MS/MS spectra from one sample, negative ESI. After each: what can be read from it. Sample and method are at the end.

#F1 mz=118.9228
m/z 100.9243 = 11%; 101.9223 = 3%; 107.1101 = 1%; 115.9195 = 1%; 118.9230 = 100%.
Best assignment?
Likely inorganic or metal-containing ion. The spectrum may be mixed. tR 11.3 min. CE 21.5.

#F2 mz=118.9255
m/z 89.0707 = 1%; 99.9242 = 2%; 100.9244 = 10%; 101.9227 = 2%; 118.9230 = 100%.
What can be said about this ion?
Likely inorganic or metal-containing ion. The spectrum may be mixed. tR 11.4 min. CE 21.5.

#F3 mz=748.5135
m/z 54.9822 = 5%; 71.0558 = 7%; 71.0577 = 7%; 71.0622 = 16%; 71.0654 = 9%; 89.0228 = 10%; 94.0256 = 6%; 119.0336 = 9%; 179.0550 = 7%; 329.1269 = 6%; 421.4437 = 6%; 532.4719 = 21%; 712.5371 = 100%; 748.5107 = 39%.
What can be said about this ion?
Likely the lipid HexCer 34:2;O3 (C40H75NO9, [M+Cl]-). This scan alone may not settle the call. tR 11.2 min. CE 21.5.
Annotated peaks: 748.5107 = precursor; 712.5371 = C40H74NO9- (loss of HCl); 532.4719 = C34H62NO3-; 179.0550 = C6H11O6-

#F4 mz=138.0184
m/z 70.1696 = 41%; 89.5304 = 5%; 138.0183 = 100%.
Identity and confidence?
Likely inorganic or metal-containing ion. This scan alone may not settle the call. tR 11.4 min. CE 21.5.

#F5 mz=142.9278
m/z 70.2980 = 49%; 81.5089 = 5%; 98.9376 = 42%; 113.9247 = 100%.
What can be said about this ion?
Likely inorganic or metal-containing ion. This scan alone may not settle the call. tR 11.2 min. CE 21.5.

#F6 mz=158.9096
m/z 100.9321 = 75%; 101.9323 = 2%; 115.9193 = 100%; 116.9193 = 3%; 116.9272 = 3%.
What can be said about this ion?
Likely inorganic or metal-containing ion. The spectrum may be mixed. tR 11.3 min. CE 21.5.

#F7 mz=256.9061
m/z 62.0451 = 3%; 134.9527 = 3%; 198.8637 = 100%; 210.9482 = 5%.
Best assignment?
Likely inorganic or metal-containing ion. tR 11.4 min. CE 21.5.

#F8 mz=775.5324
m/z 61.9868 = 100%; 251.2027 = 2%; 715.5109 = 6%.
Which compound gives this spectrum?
The ion is C41H77NO10P-. What was isolated is the M+1 isotope of that ion. tR 11.2 min. CE 21.5.

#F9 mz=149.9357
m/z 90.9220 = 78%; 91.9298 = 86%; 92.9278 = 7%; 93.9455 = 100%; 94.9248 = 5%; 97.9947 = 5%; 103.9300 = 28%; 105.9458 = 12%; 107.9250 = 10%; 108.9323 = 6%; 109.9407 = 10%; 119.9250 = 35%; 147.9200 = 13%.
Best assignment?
Likely inorganic or metal-containing ion. tR 11.2 min. CE 21.5.

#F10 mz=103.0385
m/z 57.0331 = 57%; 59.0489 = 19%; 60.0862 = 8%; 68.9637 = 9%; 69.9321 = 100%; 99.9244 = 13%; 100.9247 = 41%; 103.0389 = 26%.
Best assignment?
Mass differences fit CO2 to 59.0489, CH2O2 to 57.0331. tR 11.3 min. CE 21.5.

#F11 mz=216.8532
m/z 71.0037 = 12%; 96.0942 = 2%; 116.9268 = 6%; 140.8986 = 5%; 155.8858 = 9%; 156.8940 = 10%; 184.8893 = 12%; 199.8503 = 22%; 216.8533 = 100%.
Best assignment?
Likely inorganic or metal-containing ion. tR 11.3 min. CE 21.5.

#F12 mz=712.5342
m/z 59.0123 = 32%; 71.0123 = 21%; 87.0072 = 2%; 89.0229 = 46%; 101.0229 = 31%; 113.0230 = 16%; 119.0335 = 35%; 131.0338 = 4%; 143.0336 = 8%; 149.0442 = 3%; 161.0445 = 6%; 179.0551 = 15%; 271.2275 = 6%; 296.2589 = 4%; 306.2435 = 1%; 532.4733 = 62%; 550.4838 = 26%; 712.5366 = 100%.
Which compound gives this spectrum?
The ion is C40H74NO9-. tR 11.2 min. CE 21.5.

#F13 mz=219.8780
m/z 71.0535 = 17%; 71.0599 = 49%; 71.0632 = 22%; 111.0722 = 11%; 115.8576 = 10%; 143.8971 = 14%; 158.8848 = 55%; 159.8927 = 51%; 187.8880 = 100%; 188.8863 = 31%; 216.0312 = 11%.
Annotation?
Likely inorganic or metal-containing ion. tR 11.4 min. CE 21.5.

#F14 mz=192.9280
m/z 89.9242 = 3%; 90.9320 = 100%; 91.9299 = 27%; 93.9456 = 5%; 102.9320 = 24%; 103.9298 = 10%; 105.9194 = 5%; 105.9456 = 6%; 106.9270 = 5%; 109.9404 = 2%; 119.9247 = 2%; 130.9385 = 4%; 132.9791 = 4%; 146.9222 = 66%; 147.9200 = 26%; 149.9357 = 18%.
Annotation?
Likely inorganic or metal-containing ion. tR 11.3 min. CE 21.5.

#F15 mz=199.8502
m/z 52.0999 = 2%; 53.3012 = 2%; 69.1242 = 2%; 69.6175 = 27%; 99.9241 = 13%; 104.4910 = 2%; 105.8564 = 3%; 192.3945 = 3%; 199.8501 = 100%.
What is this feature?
Likely inorganic or metal-containing ion. This scan alone may not settle the call. tR 11.4 min. CE 21.5.

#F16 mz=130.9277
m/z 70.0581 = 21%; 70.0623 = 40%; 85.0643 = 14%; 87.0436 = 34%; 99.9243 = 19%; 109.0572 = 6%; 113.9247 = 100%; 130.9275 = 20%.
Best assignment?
Likely inorganic or metal-containing ion. tR 11.1 min. CE 21.5.

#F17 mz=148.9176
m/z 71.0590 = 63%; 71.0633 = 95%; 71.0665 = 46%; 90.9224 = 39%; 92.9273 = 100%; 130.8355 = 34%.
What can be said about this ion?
Likely inorganic or metal-containing ion. This scan alone may not settle the call. tR 11.2 min. CE 21.5.

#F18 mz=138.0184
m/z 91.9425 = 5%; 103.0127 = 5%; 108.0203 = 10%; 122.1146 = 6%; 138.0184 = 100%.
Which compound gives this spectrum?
Likely inorganic or metal-containing ion. This scan alone may not settle the call. tR 11.2 min. CE 21.5.

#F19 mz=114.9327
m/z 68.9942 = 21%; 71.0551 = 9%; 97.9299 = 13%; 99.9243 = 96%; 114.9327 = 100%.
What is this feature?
Likely inorganic or metal-containing ion. This scan alone may not settle the call. tR 11.3 min. CE 21.5.

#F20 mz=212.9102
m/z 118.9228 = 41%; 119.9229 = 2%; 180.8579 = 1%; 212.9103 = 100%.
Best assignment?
Likely inorganic or metal-containing ion. tR 11.4 min. CE 21.5.

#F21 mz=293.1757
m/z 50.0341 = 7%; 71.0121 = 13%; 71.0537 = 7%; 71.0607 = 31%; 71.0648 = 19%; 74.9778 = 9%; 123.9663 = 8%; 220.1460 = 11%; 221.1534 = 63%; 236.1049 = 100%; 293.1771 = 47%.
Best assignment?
The ion is C17H25O4-. This scan alone may not settle the call. tR 11.1 min. CE 21.5.

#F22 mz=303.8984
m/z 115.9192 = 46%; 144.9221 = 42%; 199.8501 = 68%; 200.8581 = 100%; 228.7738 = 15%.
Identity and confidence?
Likely inorganic or metal-containing ion. tR 11.4 min. CE 21.5.

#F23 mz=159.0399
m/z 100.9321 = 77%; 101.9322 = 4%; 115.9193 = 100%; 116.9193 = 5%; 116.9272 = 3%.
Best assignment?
Likely inorganic or metal-containing ion. The spectrum may be mixed. tR 11.3 min. CE 21.5.

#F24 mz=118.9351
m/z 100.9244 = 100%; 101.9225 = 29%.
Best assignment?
Likely inorganic or metal-containing ion. This scan alone may not settle the call. The spectrum may be mixed. tR 11.3 min. CE 21.5.

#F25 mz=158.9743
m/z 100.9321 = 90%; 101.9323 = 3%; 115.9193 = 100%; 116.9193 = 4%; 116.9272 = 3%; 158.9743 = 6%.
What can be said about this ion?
Likely inorganic or metal-containing ion. tR 11.2 min. CE 21.5.

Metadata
Organism or sample type: Solanum lycopersicum
Mass spectrometer: Thermo Q Exactive Plus Orbitrap
Preparation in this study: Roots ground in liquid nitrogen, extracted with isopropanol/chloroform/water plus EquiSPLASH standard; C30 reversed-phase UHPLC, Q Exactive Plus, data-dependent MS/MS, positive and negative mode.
Strain: Moneymaker
Method: C30 reversed phase, negative mode
Treatment: control (no waterlogging)
Extract: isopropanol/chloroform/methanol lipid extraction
Material: roots
Data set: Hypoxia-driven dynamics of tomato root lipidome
